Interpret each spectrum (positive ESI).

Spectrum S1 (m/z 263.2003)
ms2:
- [41.039, 1.00, "C3H5+"]
- [41.046, 0.48]
- [55.054, 0.58, "C4H7+"]
- [59.048, 0.59, "C3H7O+"]
- [69.070, 0.87, "C5H9+ (C12H18O2 lost)"]
- [91.054, 0.53, "C7H7+ (C10H20O2 lost)"]
- [131.085, 0.65, "C10H11+ (C7H16O2 lost)"]
- [135.115, 0.52, "C10H15+ (C7H12O2 lost)"]
- [137.134, 0.62]
- [191.085, 0.49]
Assignment: Ion formula probably C17H27O2+. A better scan would help confirm this. (p = 0.78). Observed at 667 s. Energy setting: 20.

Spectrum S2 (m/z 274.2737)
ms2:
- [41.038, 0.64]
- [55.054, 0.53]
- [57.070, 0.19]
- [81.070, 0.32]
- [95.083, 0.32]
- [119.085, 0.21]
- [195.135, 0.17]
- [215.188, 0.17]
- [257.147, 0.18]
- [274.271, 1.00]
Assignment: Ion formula probably C16H36NO2+. A better scan would help confirm this. Observed at 667 s. Energy setting: 20.

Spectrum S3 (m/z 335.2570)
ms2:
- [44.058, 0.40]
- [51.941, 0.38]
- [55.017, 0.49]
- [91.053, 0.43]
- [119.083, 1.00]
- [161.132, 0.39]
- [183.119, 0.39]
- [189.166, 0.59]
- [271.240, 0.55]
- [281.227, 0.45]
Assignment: Mass differences fit CH2O2 + H2O to 271.240. Fragments with one fitting formula: 161.132 C12H17+. Observed at 667 s. Energy setting: 20.

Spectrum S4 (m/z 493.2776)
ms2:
- [55.053, 0.28]
- [62.980, 0.16]
- [150.128, 0.18]
- [163.111, 0.27, "C11H15O+"]
- [173.131, 0.24, "C13H17+"]
- [255.211, 0.23, "C19H27+"]
- [281.224, 0.26]
- [299.235, 1.00, "C21H31O+ (C6H10O7 lost)"]
- [300.235, 0.31]
- [317.247, 0.91, "C21H33O2+ (C6H8O6 lost)"]
Assignment: Ion formula probably C27H41O8+. (p = 0.81). Observed at 668 s. Energy setting: 20.

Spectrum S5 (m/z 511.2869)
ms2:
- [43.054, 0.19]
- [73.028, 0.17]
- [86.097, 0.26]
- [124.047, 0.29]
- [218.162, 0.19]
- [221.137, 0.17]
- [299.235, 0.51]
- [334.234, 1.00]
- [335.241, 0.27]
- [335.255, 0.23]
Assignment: Mass differences fit C6H8O6 to 335.255. Fragments with one fitting formula: 73.028 C3H5O2+, 43.054 C3H7+. Observed at 668 s. Energy setting: 20.

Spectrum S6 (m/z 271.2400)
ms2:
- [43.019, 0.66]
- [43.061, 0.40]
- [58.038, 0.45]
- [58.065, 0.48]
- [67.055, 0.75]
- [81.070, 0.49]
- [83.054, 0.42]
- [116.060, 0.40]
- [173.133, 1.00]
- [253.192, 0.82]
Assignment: Fragments with one fitting formula: 58.065 C3H8N+. The spectrum may be mixed. Observed at 668 s. Energy setting: 20.

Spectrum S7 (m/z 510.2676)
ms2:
- [67.053, 0.15]
- [86.096, 0.28, "C5H12N+"]
- [125.046, 0.14, "C6H7NO2+•"]
- [135.115, 0.12]
- [161.133, 0.19]
- [213.162, 0.13]
- [299.197, 0.21]
- [299.236, 0.30, "C21H31O+"]
- [334.235, 1.00, "C20H32NO3+ (C6H8O6 lost)"]
- [335.238, 0.37]
Assignment: Ion C26H40NO9+, likely [M+H]+ of C26H39NO9; structure open. (p = 0.74). Observed at 668 s. Energy setting: 20.

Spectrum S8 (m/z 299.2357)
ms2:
- [53.038, 0.21, "C4H5+"]
- [55.054, 0.42, "C4H7+"]
- [81.069, 0.22, "C6H9+"]
- [121.064, 0.18, "C8H9O+ (C13H22 lost)"]
- [128.061, 0.19, "C10H8+•"]
- [131.086, 0.23, "C10H11+ (C11H20O lost)"]
- [149.134, 0.24]
- [187.149, 0.26]
- [281.224, 0.23]
- [299.236, 1.00, "C21H31O+ (precursor)"]
Assignment: Ion formula probably C21H31O+. (p = 0.88). Observed at 669 s. Energy setting: 20.

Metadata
Sample origin: Homo sapiens
Mass spectrometer: Bruker TIMS tof MS
Run details: material: urine; extract: FASP residue (concentrate); chromatography: Reversed phase; Bruker Intensity Solo 1.8 C18-2 (2.1 × 100 mm 1.8 μm 90 Å)
Dataset: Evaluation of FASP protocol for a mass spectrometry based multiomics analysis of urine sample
